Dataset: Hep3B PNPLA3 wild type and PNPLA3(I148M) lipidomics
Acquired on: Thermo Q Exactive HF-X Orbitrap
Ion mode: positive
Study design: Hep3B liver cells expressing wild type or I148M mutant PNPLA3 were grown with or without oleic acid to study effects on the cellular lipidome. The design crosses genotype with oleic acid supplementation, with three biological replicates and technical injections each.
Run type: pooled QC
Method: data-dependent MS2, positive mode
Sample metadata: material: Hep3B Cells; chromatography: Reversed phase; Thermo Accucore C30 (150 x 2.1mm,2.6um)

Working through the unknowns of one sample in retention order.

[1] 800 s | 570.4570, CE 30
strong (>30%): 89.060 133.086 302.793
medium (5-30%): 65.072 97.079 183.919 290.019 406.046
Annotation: Formula: undetermined. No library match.

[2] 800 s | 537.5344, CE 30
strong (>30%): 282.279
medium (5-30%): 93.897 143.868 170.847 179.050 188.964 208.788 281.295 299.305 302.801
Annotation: Ion formula C34H69N2O2+; adduct and structure open.

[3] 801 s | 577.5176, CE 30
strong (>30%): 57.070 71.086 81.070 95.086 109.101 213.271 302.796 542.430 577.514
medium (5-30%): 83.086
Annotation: Ion formula C37H69O4+; adduct and structure open. A better scan would help confirm this. Some main peaks are unassigned, so the spectrum may be mixed.

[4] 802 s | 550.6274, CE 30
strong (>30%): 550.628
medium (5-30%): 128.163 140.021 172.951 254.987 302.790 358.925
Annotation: Likely inorganic or metal-containing ion.

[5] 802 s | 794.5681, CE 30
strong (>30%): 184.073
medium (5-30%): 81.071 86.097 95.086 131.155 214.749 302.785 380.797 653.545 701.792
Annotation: Tentative composition C45H81NO8P+. A better scan would help confirm this.
Peak assignments: 81.071 C6H9+ | 86.097 C5H12N+ | 95.086 C7H11+ | 184.073 C5H15NO4P+

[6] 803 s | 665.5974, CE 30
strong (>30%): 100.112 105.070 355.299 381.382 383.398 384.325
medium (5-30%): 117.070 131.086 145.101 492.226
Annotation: Formula: undetermined. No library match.

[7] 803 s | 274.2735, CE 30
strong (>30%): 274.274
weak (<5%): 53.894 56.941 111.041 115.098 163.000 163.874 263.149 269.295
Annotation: Ion formula C16H36NO2+; adduct and structure open. A better scan would help confirm this.

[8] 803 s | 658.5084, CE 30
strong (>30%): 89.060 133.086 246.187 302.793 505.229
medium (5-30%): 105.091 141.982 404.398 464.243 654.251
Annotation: Tentative composition C33H72NO11+.
